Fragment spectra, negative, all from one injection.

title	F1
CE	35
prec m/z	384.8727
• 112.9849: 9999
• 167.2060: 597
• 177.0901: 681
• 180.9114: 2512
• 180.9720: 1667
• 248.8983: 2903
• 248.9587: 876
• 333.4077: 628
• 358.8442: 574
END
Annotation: Likely inorganic or metal-containing ion. (p = 0.80) The spectrum may be mixed. Observed at 1.4 min.

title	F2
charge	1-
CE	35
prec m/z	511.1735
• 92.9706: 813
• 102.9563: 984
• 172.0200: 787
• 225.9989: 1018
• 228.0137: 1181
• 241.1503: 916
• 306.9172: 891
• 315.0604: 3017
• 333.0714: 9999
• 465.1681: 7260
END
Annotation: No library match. Tentative formulas, best first: C27H31N2O4S2- 0.10. Precursor loses CH2O2 to 465.1681. Observed at 1.5 min.

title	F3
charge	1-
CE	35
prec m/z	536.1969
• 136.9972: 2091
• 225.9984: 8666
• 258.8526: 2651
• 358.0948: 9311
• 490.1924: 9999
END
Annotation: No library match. Tentative formulas, best first: C22H34NO14- 0.68. If C22H34NO14-: assigned ions: 490.1924 C21H32NO12-, 358.0948 C11H20NO12-. Precursor loses CH2O2 to 490.1924. Observed at 1.5 min.

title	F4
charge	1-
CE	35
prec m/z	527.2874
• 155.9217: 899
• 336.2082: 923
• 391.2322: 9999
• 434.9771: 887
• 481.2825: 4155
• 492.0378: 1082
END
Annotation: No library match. Tentative formulas, best first: C28H39N4O6- 0.11. Precursor loses CH2O2 to 481.2825. Observed at 1.5 min.

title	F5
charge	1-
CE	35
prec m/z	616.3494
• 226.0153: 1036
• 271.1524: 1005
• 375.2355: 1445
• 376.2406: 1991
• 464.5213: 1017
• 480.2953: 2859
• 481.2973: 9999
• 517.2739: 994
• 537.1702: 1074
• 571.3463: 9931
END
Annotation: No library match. Tentative formulas, best first: C27H55NO12P- 0.10. Observed at 1.5 min.

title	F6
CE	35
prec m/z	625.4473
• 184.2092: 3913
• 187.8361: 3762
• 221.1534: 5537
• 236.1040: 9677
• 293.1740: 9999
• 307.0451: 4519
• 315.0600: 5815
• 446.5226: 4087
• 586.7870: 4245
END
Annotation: Ion formula probably C36H63O8-. The selected precursor is its M+2 isotope peak. Observed at 1.5 min.

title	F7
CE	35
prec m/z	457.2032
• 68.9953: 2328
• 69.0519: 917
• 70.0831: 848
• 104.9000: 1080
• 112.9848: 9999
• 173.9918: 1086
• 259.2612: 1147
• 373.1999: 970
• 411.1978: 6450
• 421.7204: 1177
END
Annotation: Ion formula probably C20H38ClO7S-. This ion alone may not settle the call. Observed at 1.6 min.

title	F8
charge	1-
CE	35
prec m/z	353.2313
• 85.0290: 565 = C4H5O2-
• 112.9847: 952
• 127.0759: 505 = C7H11O2-
• 153.0658: 1263
• 167.1066: 1723 = C10H15O2-
• 193.1216: 550 = C12H17O2-
• 195.1014: 491 = C11H15O3-
• 317.2106: 850 = C20H29O3-
• 335.2205: 799 = C20H31O4-
• 353.2314: 9999 = precursor
END
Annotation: Ion C20H33O5-, likely [M-H]- of C20H34O5; structure open. A better scan would help confirm this. (p = 0.89). Observed at 1.7 min.

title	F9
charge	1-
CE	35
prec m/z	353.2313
• 61.9879: 650
• 115.0395: 597 = C5H7O3-
• 124.1005: 441
• 153.0660: 980
• 155.0706: 612 = C8H11O3-
• 167.1065: 957 = C10H15O2-
• 195.1017: 626 = C11H15O3-
• 273.2204: 524 = C19H29O-
• 334.1320: 473
• 353.2314: 9999 = precursor
END
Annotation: Ion formula C20H33O5-; adduct and structure open. A better scan would help confirm this. (p = 0.94) The spectrum may be mixed. Observed at 1.7 min.

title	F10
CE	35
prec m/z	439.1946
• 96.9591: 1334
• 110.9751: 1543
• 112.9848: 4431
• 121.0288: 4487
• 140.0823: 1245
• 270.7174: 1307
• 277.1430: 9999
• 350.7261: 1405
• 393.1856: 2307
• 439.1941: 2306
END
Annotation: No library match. Formula: undetermined. Precursor loses C6H10O5 to 277.1430. The spectrum may be mixed. Observed at 1.7 min.

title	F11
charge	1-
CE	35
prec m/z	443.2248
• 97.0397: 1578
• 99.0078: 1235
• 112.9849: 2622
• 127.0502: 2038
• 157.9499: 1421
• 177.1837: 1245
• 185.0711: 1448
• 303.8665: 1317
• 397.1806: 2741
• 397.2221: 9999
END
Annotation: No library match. Formula: undetermined. Precursor loses C2H6O to 397.1806. Observed at 1.7 min.

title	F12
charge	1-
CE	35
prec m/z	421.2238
• 80.9645: 9027 = HO3S-
• 89.0238: 281
• 121.0286: 594 = C7H5O2-
• 277.1424: 742
• 357.2614: 525 = C20H37O5-
• 357.2829: 213
• 375.1652: 296
• 375.2024: 343
• 375.2726: 2563
• 421.2242: 9999 = precursor
END
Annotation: Ion C20H37O7S-, likely [M-H]- of C20H38O7S; structure open. (p = 0.85). Observed at 1.8 min.
Ranked candidates for C20H38O7S [M-H]-: Docusate, CCCCC(CC)COC(=O)CC(C(=O)OCC(CC)CCCC)S(=O)(=O)O, p=0.26; 1,4-dioctoxy-1,4-dioxobutane-2-sulfonic acid, CCCCCCCCOC(=O)CC(C(=O)OCCCCCCCC)S(=O)(=O)O, p=0.10; 2,3-bis(2-ethylhexyl)-2-sulfobutanedioic acid, CCCCC(CC)CC(C(=O)O)C(CC(CC)CCCC)(C(=O)O)S(=O)(=O)O, p=0.08; not listed, p=0.56

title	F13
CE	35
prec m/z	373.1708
• 127.0503: 861 = C5H7N2O2-
• 151.0865: 1549 = C8H11N2O-
• 186.1233: 757 = C8H16N3O2-
• 279.1436: 805
• 297.1545: 4240 = C13H21N4O4-
• 297.1908: 1045
• 309.1545: 917 = C14H21N4O4-
• 309.1913: 861
• 327.1651: 5229 = C14H23N4O5-
• 327.2013: 9999
END
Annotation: Ion formula probably C15H25N4O7-. (p = 0.65) The spectrum may be mixed. Observed at 1.8 min.

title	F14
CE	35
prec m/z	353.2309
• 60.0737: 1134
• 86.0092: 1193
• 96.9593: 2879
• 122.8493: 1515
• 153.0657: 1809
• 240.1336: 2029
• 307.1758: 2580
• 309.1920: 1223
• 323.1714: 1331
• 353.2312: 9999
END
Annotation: Ion formula C20H33O5-; adduct and structure open. A better scan would help confirm this. The spectrum may be mixed. Observed at 1.8 min.

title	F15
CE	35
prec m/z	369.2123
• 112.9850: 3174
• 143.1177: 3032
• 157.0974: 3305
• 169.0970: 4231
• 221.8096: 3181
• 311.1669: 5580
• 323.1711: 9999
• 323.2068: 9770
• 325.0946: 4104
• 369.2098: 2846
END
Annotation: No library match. Formula: undetermined. Precursor loses CH2O2 to 323.2068, C2H6O to 323.1711. The spectrum may be mixed. Observed at 1.8 min.

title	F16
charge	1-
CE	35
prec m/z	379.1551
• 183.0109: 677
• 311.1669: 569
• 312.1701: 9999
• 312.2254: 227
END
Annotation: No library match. Tentative formulas, best first: C20H27O5S- 0.09. Observed at 1.8 min.

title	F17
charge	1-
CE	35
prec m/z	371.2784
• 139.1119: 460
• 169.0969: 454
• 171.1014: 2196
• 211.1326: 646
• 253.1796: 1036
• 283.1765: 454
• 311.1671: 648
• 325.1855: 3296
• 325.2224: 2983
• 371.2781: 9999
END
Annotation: Ion formula C21H39O5-; adduct and structure open. A better scan would help confirm this. Observed at 1.8 min.

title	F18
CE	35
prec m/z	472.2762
• 200.1390: 874 = C9H18N3O2-
• 242.1856: 823 = C12H24N3O2-
• 256.2011: 1424 = C13H26N3O2-
• 311.1669: 1206
• 369.2843: 1200 = C19H37N4O3-
• 394.2086: 1416 = C18H28N5O5-
• 396.2589: 877 = C19H34N5O4-
• 426.2343: 1776 = C19H32N5O6-
• 426.2704: 9999 = C20H36N5O5-
• 426.3064: 7670
END
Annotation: Ion formula C21H38N5O7-; adduct and structure open. A better scan would help confirm this. (p = 0.92). Observed at 1.8 min.

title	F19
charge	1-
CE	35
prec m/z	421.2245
• 80.9645: 8944 = HO3S-
• 353.1985: 760
• 375.2722: 913
• 421.2242: 9999 = precursor
END
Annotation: Ion C20H37O7S-, likely [M-H]- of C20H38O7S; structure open. (p = 0.85). Observed at 1.9 min.
Ranked candidates for C20H38O7S [M-H]-: Docusate, CCCCC(CC)COC(=O)CC(C(=O)OCC(CC)CCCC)S(=O)(=O)O, p=0.26; 1,4-dioctoxy-1,4-dioxobutane-2-sulfonic acid, CCCCCCCCOC(=O)CC(C(=O)OCCCCCCCC)S(=O)(=O)O, p=0.10; 2,3-bis(2-ethylhexyl)-2-sulfobutanedioic acid, CCCCC(CC)CC(C(=O)O)C(CC(CC)CCCC)(C(=O)O)S(=O)(=O)O, p=0.08; not listed, p=0.56

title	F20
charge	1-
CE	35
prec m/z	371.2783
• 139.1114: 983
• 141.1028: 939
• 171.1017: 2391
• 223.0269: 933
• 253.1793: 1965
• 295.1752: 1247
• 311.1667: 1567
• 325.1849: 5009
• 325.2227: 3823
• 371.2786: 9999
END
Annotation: Ion formula probably C21H39O5-. A better scan would help confirm this. Observed at 1.9 min.

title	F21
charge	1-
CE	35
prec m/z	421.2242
• 80.9646: 7660 = HO3S-
• 89.0237: 1343 = C3H5O3-
• 145.9177: 421
• 262.0650: 427
• 325.1824: 540 = C18H29O3S-
• 353.1974: 609
• 357.2818: 862
• 375.2730: 2468
• 387.7295: 440
• 421.2248: 9999 = precursor
END
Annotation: [M-H]- of C20H38O7S; probably Docusate, CCCCC(CC)COC(=O)CC(C(=O)OCC(CC)CCCC)S(=O)(=O)O or a near isomer. A better scan would help confirm this. (p = 0.73). Observed at 1.9 min.
Ranked candidates for C20H38O7S [M-H]-: Docusate, CCCCC(CC)COC(=O)CC(C(=O)OCC(CC)CCCC)S(=O)(=O)O, p=0.46; 1,4-dioctoxy-1,4-dioxobutane-2-sulfonic acid, CCCCCCCCOC(=O)CC(C(=O)OCCCCCCCC)S(=O)(=O)O, p=0.09; CC(COC(=O)CC(C(=O)OCC(C)CC(C)(C)C)S(=O)(=O)O)CC(C)(C)C, p=0.06; 1,4-di(octan-3-yloxy)-1,4-dioxobutane-2-sulfonic acid, CCCCCC(CC)OC(=O)CC(C(=O)OC(CC)CCCCC)S(=O)(=O)O, p=0.04; 2,3-bis(2-ethylhexyl)-2-sulfobutanedioic acid, CCCCC(CC)CC(C(=O)O)C(CC(CC)CCCC)(C(=O)O)S(=O)(=O)O, p=0.03; not listed, p=0.32

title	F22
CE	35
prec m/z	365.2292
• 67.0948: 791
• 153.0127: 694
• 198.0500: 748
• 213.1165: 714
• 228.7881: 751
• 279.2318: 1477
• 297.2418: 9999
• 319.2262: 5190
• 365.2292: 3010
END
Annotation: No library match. Tentative formulas, best first: C21H33O5- 0.18. The spectrum may be mixed. Observed at 1.9 min.

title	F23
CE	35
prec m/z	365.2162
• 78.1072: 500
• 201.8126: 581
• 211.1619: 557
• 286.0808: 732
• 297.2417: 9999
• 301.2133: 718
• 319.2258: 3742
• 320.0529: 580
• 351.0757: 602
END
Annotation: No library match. Tentative formulas, best first: C21H33O3S- 0.52. If C21H33O3S-: assigned ions: 319.2258 C20H31O3-, 301.2133 C20H29O2-. Observed at 1.9 min.

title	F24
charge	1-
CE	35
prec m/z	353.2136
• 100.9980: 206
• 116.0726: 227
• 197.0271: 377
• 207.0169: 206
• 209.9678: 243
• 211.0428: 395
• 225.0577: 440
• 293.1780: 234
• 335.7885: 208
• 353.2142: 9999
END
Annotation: Ion formula probably C20H33O3S-. A better scan would help confirm this. Observed at 2.0 min.

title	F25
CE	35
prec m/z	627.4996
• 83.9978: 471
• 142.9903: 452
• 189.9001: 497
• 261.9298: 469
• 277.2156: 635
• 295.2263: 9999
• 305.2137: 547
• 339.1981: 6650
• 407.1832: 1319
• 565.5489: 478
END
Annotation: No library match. Tentative formulas, best first: C40H67O5- 0.72. If right, neutral C40H68O5, [M-H]-. If C40H67O5-: fragments: 339.1981 C22H27O3-, 305.2137 C19H29O3-, 295.2263 C18H31O3-, 277.2156 C18H29O2-. Observed at 2.0 min.

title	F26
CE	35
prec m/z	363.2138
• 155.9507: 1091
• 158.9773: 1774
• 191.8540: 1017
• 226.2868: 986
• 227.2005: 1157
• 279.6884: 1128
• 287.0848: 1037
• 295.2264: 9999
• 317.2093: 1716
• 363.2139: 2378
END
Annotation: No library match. Tentative formulas, best first: C21H31O5- 0.19. Precursor loses CH2O2 to 317.2093. Observed at 2.0 min.

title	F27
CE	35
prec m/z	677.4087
• 179.0495: 2481 = C13H7O-
• 195.9111: 2578
• 262.7482: 2483
• 291.1975: 3496 = C18H27O3-
• 297.3166: 2715 = C20H41O-
• 307.0710: 2505
• 337.2039: 3376 = C19H29O5-
• 339.1982: 9999
• 626.5328: 3017
• 667.6049: 2890
END
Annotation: [M-H]- of C34H62O13; a weak lead is CCCCCCCCCC(CC(=O)OC(CCCCCCC)CC(=O)O)OC1OC(C)C(O)C(O)C1OC1OC(C)C(O)C(O)C1O or something close to it. A better scan would help confirm this. (p = 0.51). Observed at 2.0 min.
Ranked candidates for C34H62O13 [M-H]-: CCCCCCCCCC(CC(=O)O)OC(=O)CC(CCCCCCC)OC1OC(C)C(O)C(O)C1OC1OC(C)C(O)C(O)C1O, p=0.19; CCCCCCCCCC(CC(=O)OC(CCCCCCC)CC(=O)O)OC1OC(C)C(O)C(O)C1OC1OC(C)C(O)C(O)C1O, p=0.04; not listed, p=0.77

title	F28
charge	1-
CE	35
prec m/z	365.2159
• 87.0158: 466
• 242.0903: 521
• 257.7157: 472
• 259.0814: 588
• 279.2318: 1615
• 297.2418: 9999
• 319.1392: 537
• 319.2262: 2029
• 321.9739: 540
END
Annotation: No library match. Tentative formulas, best first: C21H33O3S- 0.12. Observed at 2.0 min.

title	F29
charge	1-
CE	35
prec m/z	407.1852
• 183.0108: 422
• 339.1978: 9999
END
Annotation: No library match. Tentative formulas, best first: C17H31N2O7S- 0.08. Observed at 2.1 min.

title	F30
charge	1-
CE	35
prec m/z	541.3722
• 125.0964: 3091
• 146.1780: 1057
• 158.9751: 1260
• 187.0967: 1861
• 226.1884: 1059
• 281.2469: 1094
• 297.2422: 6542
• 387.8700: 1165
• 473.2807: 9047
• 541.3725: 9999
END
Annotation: Ion formula C30H53O8-; adduct and structure open. A better scan would help confirm this. Observed at 2.1 min.

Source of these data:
Source: Homo sapiens
MS platform: Obitrap ID-X Tribrid
Study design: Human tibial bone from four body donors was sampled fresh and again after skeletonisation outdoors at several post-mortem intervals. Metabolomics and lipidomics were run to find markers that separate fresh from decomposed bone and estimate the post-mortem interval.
Clinical group: deceased body donor
Time: 2-10 days (fresh, pre-placement)
Material: tibial bone
Method: HILIC, negative ESI, metabolomics
Decomposition stage: Fresh
Data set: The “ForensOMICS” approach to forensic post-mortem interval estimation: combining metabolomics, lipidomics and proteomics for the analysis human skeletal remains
